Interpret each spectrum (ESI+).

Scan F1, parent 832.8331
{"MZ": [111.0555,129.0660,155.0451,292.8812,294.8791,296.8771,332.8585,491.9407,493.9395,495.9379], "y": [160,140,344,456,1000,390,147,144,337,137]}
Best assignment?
By mass alone: 155.0451 C6H7N2O3+, 129.0660 C5H9N2O2+, 111.0555 C5H7N2O+. Observed at 8.3 min.

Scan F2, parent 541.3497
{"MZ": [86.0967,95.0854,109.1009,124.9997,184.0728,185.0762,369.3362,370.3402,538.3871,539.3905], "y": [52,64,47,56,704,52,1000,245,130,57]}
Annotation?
By mass alone: 95.0854 C7H11+, 86.0967 C5H12N+. Observed at 12.2 min.

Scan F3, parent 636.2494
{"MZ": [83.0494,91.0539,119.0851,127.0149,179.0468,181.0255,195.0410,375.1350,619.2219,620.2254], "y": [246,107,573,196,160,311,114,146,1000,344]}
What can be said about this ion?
Neutral losses: NH3 to 619.2219. By mass alone: 119.0851 C9H11+, 91.0539 C7H7+, 83.0494 C5H7O+. Observed at 10.8 min.

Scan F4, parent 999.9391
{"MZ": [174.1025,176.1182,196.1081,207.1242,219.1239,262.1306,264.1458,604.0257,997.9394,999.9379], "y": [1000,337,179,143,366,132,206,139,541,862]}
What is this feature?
By mass alone: 174.1025 C10H12N3+. Observed at 7.6 min.

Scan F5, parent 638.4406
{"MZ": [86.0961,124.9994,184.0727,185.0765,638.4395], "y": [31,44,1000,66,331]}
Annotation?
Tentatively the lipid PC O-24:1;O2 (C32H64NO9P, [M+H]+). (p = 0.73). Observed at 11.1 min.
Peak formulas, by exact mass: 124.9994 = C2H6O4P+; 184.0727 = C5H15NO4P+; 638.4395 = precursor

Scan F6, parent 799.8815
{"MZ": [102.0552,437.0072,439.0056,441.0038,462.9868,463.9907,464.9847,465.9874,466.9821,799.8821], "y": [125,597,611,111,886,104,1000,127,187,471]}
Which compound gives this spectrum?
By mass alone: 102.0552 C4H8NO2+. Observed at 7.9 min.

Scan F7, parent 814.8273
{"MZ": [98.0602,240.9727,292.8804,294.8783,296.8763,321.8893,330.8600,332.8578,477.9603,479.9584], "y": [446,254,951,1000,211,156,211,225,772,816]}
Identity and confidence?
By mass alone: 98.0602 C5H8NO+. Observed at 8.4 min.

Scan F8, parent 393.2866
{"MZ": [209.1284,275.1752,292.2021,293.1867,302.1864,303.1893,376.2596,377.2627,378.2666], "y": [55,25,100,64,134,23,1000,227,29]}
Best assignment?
[M+NH4]+ of C21H33N3O3; best candidate, uncertain: CC(C)(C)C(=O)Nc1cc(NC(=O)C(C)(C)C)cc(NC(=O)C(C)(C)C)c1. Class: Benzene and substituted derivatives. (p = 0.67). Observed at 8.3 min.
Structure candidates for C21H33N3O3 [M+NH4]+, most likely first: CC(C)(C)C(=O)Nc1cc(NC(=O)C(C)(C)C)cc(NC(=O)C(C)(C)C)c1, p=0.67; N-[3,5-bis(2-methylbutanoylamino)phenyl]-2-methylbutanamide, CCC(C)C(=O)Nc1cc(NC(=O)C(C)CC)cc(NC(=O)C(C)CC)c1, p=0.05; not listed, p=0.28
Peak formulas, by exact mass: 209.1284 = C11H17N2O2+ loss of C10H20N2O; 292.2021 = C16H26N3O2+ loss of C5H11NO; 293.1867 = C16H25N2O3+ loss of C5H12N2; 302.1864 = C19H26O3+•; 376.2596 = C21H34N3O3+ loss of NH3

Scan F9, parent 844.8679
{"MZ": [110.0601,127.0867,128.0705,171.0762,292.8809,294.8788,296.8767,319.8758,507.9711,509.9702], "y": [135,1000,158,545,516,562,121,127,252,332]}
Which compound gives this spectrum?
By mass alone: 171.0762 C7H11N2O3+, 128.0705 C6H10NO2+, 127.0867 C6H11N2O+, 110.0601 C6H8NO+. Observed at 8.0 min.

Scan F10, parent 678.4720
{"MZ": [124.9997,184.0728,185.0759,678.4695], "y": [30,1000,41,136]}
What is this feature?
Likely formula C35H68NO9P ([M+H]+, ion C35H69NO9P+). (p = 0.79). Observed at 12.5 min.
Peak formulas, by exact mass: 184.0728 = C5H15NO4P+; 678.4695 = precursor

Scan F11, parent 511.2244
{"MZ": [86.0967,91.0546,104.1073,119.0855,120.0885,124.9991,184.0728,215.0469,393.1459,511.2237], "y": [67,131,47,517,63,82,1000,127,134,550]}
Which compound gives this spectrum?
By mass alone: 119.0855 C9H11+, 91.0546 C7H7+, 86.0967 C5H12N+. Observed at 9.9 min.

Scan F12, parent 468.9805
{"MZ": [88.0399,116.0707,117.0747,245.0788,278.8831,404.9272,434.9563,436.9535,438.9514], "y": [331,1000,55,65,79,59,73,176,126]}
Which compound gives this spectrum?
Neutral losses: CH4O to 436.9535. By mass alone: 116.0707 C5H10NO2+. Observed at 7.8 min.

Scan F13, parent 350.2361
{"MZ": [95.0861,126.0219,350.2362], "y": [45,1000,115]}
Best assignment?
Tentative composition C17H36NO4S+. Class: Fatty Acyls. (p = 0.86). Observed at 9.1 min.
Peak formulas, by exact mass: 95.0861 = C7H11+; 126.0219 = C2H8NO3S+; 350.2362 = precursor

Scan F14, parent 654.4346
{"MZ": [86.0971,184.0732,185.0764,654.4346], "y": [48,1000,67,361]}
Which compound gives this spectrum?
Tentative composition C32H65NO10P+. Another ion of the same compound would help confirm this. (p = 0.80). Observed at 11.8 min.
Peak formulas, by exact mass: 86.0971 = C5H12N+; 184.0732 = C5H15NO4P+; 654.4346 = precursor

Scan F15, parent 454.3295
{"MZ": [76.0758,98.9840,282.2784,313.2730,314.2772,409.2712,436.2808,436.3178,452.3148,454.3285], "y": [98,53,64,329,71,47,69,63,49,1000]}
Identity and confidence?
Likely the lipid LPE O-17:0 (C22H48NO6P, [M+H]+). (p = 0.70). Observed at 9.8 min.
Peak formulas, by exact mass: 76.0758 = C3H10NO+; 98.9840 = H4O4P+; 282.2784 = C18H36NO+ loss of C4H13O5P; 313.2730 = C19H37O3+ loss of C3H12NO3P; 409.2712 = C20H42O6P+ loss of C2H7N; 436.3178 = C22H47NO5P+ loss of H2O; 454.3285 = precursor

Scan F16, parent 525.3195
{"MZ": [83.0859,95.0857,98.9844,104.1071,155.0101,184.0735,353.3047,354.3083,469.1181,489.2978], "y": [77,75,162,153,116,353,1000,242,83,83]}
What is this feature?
By mass alone: 104.1071 C5H14NO+, 95.0857 C7H11+, 83.0859 C6H11+. Often a marker: 104.1071 (choline); isomers are possible. Observed at 11.7 min.

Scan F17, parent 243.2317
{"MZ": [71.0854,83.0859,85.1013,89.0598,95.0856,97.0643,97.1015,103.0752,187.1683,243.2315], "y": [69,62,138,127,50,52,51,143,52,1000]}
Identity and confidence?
Tentatively the lipid FA 15:0 (C15H30O2, [M+H]+). (p = 0.62). Observed at 14.2 min.
Peak formulas, by exact mass: 71.0854 = C5H11+ loss of C10H20O2; 83.0859 = C6H11+ loss of C9H20O2; 85.1013 = C6H13+ loss of C9H18O2; 95.0856 = C7H11+ loss of C8H20O2; 97.0643 = C6H9O+ loss of C9H22O; 97.1015 = C7H13+ loss of C8H18O2; 103.0752 = C5H11O2+ loss of C10H20; 187.1683 = C11H23O2+ loss of C4H8; 243.2315 = precursor

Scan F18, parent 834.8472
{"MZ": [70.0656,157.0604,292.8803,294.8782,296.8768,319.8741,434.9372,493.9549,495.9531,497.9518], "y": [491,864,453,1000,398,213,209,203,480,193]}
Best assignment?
By mass alone: 157.0604 C6H9N2O3+. Observed at 8.0 min.

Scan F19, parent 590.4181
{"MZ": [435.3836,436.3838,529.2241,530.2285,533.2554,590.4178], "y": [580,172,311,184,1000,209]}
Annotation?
Composition C31H61NO7P+; not identified further. This scan alone may not settle the call. Observed at 14.9 min.

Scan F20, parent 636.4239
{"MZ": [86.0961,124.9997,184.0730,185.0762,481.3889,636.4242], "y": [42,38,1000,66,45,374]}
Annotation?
Tentatively the lipid PC 24:1;O (C32H62NO9P, [M+H]+). (p = 0.83). Observed at 11.9 min.
Peak formulas, by exact mass: 86.0961 = C5H12N+; 184.0730 = C5H15NO4P+; 481.3889 = C29H53O5+ loss of C3H10NO4P; 636.4242 = precursor

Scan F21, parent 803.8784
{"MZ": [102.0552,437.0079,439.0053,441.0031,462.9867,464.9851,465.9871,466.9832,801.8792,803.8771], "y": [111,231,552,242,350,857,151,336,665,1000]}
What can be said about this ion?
By mass alone: 102.0552 C4H8NO2+. Observed at 7.9 min.

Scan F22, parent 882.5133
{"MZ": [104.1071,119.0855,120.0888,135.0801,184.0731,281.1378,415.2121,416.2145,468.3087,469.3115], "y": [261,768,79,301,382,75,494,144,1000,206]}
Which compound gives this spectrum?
By mass alone: 135.0801 C9H11O+, 119.0855 C9H11+, 104.1071 C5H14NO+. Often a marker: 104.1071 (choline); isomers are possible. Observed at 8.7 min.

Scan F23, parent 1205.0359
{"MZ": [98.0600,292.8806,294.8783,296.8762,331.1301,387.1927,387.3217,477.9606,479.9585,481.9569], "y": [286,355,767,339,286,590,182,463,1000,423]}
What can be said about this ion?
By mass alone: 98.0600 C5H8NO+. Observed at 8.5 min.

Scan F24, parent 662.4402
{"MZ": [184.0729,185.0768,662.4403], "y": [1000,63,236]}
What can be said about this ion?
Tentatively the lipid PS O-28:2 (C34H64NO9P, [M+H]+). This scan alone may not settle the call. (p = 0.69). Observed at 12.5 min.
Peak formulas, by exact mass: 184.0729 = C5H15NO4P+; 662.4403 = precursor

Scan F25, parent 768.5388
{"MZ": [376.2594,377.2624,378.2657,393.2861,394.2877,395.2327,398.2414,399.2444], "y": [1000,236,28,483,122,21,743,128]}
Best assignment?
[2M+NH4]+ of C21H33N3O3; best candidate, uncertain: CC(C)(C)C(=O)Nc1cc(NC(=O)C(C)(C)C)cc(NC(=O)C(C)(C)C)c1. Class: Benzene and substituted derivatives. Another ion of the same compound would help confirm this. (p = 0.65). Observed at 8.3 min.
Peak formulas, by exact mass: 376.2594 = C21H34N3O3+; 393.2861 = C21H37N4O3+

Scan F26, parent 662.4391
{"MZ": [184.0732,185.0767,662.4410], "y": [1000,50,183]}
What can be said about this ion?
Tentatively the lipid PS O-28:2 (C34H64NO9P, [M+H]+). This scan alone may not settle the call. (p = 0.69). Observed at 13.0 min.
Peak formulas, by exact mass: 184.0732 = C5H15NO4P+; 662.4410 = precursor

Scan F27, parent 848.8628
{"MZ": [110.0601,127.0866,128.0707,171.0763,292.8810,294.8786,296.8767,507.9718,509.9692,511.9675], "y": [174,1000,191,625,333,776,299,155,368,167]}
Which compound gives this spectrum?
By mass alone: 171.0763 C7H11N2O3+, 128.0707 C6H10NO2+, 127.0866 C6H11N2O+, 110.0601 C6H8NO+. Observed at 8.0 min.

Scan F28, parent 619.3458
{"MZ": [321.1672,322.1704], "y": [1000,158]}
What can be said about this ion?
Tentative composition C32H52NaO10+. (p = 0.75). Observed at 8.0 min.
Peak formulas, by exact mass: 321.1672 = C16H26NaO5+

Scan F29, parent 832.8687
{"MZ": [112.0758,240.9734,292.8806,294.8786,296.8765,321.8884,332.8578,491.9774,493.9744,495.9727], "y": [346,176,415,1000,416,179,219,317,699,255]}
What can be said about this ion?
By mass alone: 112.0758 C6H10NO+. Observed at 8.7 min.

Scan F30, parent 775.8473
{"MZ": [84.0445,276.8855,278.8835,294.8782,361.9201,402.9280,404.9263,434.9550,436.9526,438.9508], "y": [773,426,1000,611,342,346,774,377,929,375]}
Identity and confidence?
By mass alone: 84.0445 C4H6NO+. Often a marker: 84.0445 (glutamate or glutamine fragment); isomers are possible. Observed at 9.1 min.

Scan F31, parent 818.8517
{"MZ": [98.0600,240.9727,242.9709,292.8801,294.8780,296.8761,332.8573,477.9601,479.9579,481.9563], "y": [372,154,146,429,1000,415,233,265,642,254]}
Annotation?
By mass alone: 98.0600 C5H8NO+. Observed at 8.3 min.

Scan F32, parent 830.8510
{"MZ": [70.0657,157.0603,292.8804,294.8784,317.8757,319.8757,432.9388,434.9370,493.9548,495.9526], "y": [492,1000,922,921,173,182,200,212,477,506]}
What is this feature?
By mass alone: 157.0603 C6H9N2O3+. Observed at 7.9 min.

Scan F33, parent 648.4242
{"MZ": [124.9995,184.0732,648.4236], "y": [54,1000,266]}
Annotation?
Tentative composition C33H63NO9P+. Observed at 12.1 min.
Peak formulas, by exact mass: 124.9995 = C2H6O4P+; 184.0732 = C5H15NO4P+; 648.4236 = precursor

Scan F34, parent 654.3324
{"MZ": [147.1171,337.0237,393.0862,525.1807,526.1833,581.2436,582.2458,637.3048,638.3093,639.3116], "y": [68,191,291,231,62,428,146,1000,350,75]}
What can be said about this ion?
Tentative composition C33H54NO8P2+. Another ion of the same compound would help confirm this. (p = 0.67). Observed at 15.0 min.
Peak formulas, by exact mass: 147.1171 = C11H15+; 337.0237 = C11H15O8P2+; 393.0862 = C15H23O8P2+; 525.1807 = C25H35O8P2+ loss of C8H19N; 581.2436 = C29H43O8P2+ loss of C4H11N; 637.3048 = C33H51O8P2+ loss of NH3

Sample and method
Sample origin: Aplysina (sponge)
Study design: Marine sponges of many genera from several tropical locations were profiled by LC-MS/MS to study bromotyrosine alkaloids and their link to the microbiome. The design is observational, comparing sponge genera, with technical replicate injections per specimen.
Sample metadata: method: C18 reversed phase, positive ESI, Bruker ImpactII Qq-TOF; extract: dichloromethane-methanol (1:1); material: frozen sponge tissue
Title: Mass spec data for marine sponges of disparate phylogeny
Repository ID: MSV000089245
